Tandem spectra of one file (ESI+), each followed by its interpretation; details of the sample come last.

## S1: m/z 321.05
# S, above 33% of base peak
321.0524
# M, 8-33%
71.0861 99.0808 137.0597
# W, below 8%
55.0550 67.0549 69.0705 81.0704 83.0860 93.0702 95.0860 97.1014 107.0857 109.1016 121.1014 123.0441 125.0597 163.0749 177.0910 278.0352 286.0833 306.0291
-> By mass alone: 109.1016 C8H13+, 99.0808 C6H11O+, 97.1014 C7H13+, 95.0860 C7H11+, 83.0860 C6H11+, 81.0704 C6H9+, 71.0861 C5H11+, 69.0705 C5H9+, 67.0549 C5H7+, 55.0550 C4H7+. tR 6.3 min.

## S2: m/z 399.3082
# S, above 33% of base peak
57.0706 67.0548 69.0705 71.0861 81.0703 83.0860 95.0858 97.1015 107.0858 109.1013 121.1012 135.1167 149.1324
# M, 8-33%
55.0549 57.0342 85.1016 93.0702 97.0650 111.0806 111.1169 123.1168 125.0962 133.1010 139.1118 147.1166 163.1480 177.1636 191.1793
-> By mass alone: 163.1480 C12H19+, 111.1169 C8H15+, 111.0806 C7H11O+, 109.1013 C8H13+, 107.0858 C8H11+, 97.1015 C7H13+, 97.0650 C6H9O+, 95.0858 C7H11+, 93.0702 C7H9+, 85.1016 C6H13+, 83.0860 C6H11+, 81.0703 C6H9+, 71.0861 C5H11+, 69.0705 C5H9+, 67.0548 C5H7+, 57.0706 C4H9+, 57.0342 C3H5O+, 55.0549 C4H7+. tR 6.3 min.

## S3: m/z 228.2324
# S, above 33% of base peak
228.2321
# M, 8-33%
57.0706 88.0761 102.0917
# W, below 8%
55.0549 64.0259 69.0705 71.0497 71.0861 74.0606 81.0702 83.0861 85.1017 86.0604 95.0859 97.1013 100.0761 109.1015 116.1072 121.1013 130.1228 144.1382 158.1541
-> By mass alone: 130.1228 C7H16NO+, 116.1072 C6H14NO+, 102.0917 C5H12NO+, 100.0761 C5H10NO+, 88.0761 C4H10NO+, 85.1017 C6H13+, 83.0861 C6H11+, 74.0606 C3H8NO+, 71.0861 C5H11+, 69.0705 C5H9+, 57.0706 C4H9+. tR 6.3 min.

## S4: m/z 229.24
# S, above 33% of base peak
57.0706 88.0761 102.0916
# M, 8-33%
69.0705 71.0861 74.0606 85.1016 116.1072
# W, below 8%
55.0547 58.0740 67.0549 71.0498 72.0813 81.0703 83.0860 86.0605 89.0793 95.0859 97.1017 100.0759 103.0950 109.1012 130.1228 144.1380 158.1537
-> No confident match or formula. tR 6.3 min.

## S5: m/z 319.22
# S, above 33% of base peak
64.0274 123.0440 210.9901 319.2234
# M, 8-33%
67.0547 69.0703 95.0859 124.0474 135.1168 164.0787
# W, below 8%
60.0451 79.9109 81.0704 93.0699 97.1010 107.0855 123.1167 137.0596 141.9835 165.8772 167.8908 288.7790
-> By mass alone: 107.0855 C8H11+, 97.1010 C7H13+, 95.0859 C7H11+, 93.0699 C7H9+, 81.0704 C6H9+, 69.0703 C5H9+, 67.0547 C5H7+, 60.0451 C2H6NO+. tR 6.3 min.

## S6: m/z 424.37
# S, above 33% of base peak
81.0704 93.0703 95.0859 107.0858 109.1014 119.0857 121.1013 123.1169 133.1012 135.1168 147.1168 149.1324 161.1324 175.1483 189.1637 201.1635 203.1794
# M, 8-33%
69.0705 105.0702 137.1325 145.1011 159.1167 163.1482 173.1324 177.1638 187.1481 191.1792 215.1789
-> By mass alone: 173.1324 C13H17+, 163.1482 C12H19+, 137.1325 C10H17+, 119.0857 C9H11+, 109.1014 C8H13+, 107.0858 C8H11+, 105.0702 C8H9+, 95.0859 C7H11+, 93.0703 C7H9+, 81.0704 C6H9+, 69.0705 C5H9+. tR 6.3 min.

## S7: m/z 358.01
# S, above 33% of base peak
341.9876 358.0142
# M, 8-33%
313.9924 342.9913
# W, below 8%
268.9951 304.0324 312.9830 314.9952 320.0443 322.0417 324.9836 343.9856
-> Likely inorganic or metal-containing ion. tR 6.3 min.

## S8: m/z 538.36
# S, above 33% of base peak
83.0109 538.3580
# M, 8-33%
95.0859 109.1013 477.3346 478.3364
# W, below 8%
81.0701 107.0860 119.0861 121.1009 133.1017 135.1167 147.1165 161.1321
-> Best ion formula, uncertain: C32H50NaO5+. The selected precursor is its M+1 isotope peak. tR 6.4 min.

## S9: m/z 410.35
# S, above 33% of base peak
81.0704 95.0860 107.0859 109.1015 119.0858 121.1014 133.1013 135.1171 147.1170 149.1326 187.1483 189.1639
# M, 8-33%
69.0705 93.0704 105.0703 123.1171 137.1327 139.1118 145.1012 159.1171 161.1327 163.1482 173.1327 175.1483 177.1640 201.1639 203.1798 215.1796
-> Composition C29H45O+; not identified further. The selected precursor is its M+1 isotope peak. tR 6.4 min.

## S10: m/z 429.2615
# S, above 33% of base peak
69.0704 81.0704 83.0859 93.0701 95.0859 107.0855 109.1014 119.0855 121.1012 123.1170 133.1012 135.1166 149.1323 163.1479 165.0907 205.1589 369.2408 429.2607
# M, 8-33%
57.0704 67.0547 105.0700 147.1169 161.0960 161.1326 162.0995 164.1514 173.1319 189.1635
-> By mass alone: 173.1319 C13H17+, 163.1479 C12H19+, 119.0855 C9H11+, 109.1014 C8H13+, 107.0855 C8H11+, 105.0700 C8H9+, 95.0859 C7H11+, 93.0701 C7H9+, 83.0859 C6H11+, 81.0704 C6H9+, 69.0704 C5H9+, 67.0547 C5H7+, 57.0704 C4H9+. tR 6.4 min.

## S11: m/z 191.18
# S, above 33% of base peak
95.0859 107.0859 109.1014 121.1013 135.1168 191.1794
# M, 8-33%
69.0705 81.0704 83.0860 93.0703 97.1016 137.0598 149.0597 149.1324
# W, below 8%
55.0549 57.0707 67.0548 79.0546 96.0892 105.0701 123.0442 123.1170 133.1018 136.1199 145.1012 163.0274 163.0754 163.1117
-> By mass alone: 109.1014 C8H13+, 107.0859 C8H11+, 97.1016 C7H13+, 95.0859 C7H11+, 93.0703 C7H9+, 83.0860 C6H11+, 81.0704 C6H9+, 79.0546 C6H7+, 69.0705 C5H9+, 67.0548 C5H7+, 57.0707 C4H9+, 55.0549 C4H7+. tR 6.4 min.

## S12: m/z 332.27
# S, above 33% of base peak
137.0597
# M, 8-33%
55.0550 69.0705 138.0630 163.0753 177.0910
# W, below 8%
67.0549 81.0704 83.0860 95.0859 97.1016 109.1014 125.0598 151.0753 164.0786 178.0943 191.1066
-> By mass alone: 95.0859 C7H11+, 83.0860 C6H11+, 81.0704 C6H9+, 69.0705 C5H9+, 67.0549 C5H7+, 55.0550 C4H7+. tR 6.4 min.

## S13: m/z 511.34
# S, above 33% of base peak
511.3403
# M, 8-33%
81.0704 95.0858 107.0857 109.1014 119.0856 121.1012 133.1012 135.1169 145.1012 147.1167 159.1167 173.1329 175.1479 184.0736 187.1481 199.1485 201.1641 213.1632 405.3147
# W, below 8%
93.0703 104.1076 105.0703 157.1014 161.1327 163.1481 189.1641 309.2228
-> By mass alone: 173.1329 C13H17+, 163.1481 C12H19+, 157.1014 C12H13+, 119.0856 C9H11+, 109.1014 C8H13+, 107.0857 C8H11+, 105.0703 C8H9+, 104.1076 C5H14NO+, 95.0858 C7H11+, 93.0703 C7H9+, 81.0704 C6H9+. tR 6.4 min.

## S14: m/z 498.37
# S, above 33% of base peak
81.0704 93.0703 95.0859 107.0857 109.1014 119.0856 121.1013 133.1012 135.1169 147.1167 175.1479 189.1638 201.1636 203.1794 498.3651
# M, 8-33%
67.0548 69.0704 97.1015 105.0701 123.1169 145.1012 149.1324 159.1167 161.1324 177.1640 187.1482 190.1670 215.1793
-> By mass alone: 119.0856 C9H11+, 109.1014 C8H13+, 107.0857 C8H11+, 105.0701 C8H9+, 97.1015 C7H13+, 95.0859 C7H11+, 93.0703 C7H9+, 81.0704 C6H9+, 69.0704 C5H9+, 67.0548 C5H7+. tR 6.4 min.

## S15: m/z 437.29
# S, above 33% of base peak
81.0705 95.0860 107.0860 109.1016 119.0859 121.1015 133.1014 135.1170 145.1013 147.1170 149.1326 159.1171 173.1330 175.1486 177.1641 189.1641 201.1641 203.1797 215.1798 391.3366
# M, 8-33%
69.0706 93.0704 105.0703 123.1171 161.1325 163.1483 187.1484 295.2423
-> By mass alone: 173.1330 C13H17+, 163.1483 C12H19+, 119.0859 C9H11+, 109.1016 C8H13+, 107.0860 C8H11+, 105.0703 C8H9+, 95.0860 C7H11+, 93.0704 C7H9+, 81.0705 C6H9+, 69.0706 C5H9+. tR 6.4 min.

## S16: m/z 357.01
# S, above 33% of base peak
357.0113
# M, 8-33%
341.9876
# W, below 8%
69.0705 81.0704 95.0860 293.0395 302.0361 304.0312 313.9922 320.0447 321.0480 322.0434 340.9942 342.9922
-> By mass alone: 95.0860 C7H11+. tR 6.4 min.

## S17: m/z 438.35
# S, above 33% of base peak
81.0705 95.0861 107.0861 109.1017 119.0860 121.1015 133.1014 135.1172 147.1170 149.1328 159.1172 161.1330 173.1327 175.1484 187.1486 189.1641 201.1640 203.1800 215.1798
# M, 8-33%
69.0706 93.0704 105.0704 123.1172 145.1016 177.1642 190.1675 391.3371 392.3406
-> By mass alone: 173.1327 C13H17+, 119.0860 C9H11+, 109.1017 C8H13+, 107.0861 C8H11+, 105.0704 C8H9+, 95.0861 C7H11+, 93.0704 C7H9+, 81.0705 C6H9+, 69.0706 C5H9+. tR 6.5 min.

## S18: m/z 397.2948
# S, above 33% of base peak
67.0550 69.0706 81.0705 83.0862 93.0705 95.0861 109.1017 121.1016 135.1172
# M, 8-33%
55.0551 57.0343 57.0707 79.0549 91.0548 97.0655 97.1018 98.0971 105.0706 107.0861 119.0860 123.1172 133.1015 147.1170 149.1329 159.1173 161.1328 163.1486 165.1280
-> By mass alone: 165.1280 C11H17O+, 163.1486 C12H19+, 119.0860 C9H11+, 109.1017 C8H13+, 107.0861 C8H11+, 105.0706 C8H9+, 98.0971 C6H12N+, 97.1018 C7H13+, 97.0655 C6H9O+, 95.0861 C7H11+, 93.0705 C7H9+, 91.0548 C7H7+, 83.0862 C6H11+, 81.0705 C6H9+, 79.0549 C6H7+, 69.0706 C5H9+, 67.0550 C5H7+, 57.0707 C4H9+, 57.0343 C3H5O+, 55.0551 C4H7+. tR 6.5 min.

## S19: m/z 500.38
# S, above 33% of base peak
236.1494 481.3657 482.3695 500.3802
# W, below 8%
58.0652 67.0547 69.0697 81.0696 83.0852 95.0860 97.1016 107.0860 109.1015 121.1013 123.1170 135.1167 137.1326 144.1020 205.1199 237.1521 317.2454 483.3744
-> By mass alone: 95.0860 C7H11+, 81.0696 C6H9+. tR 6.5 min.

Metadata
Organism or sample type: Euphorbiaceae
Mass spectrometer: Q-Exactive Plus
Preparation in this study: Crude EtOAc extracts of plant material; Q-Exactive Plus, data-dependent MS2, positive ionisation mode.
Extract: ethyl acetate
Method: Q-Exactive Plus, ddMS2, positive mode
Material: plant crude extract
Setting: New Caledonia
Title: New Caledonian Euphorbiaceae part1
Repository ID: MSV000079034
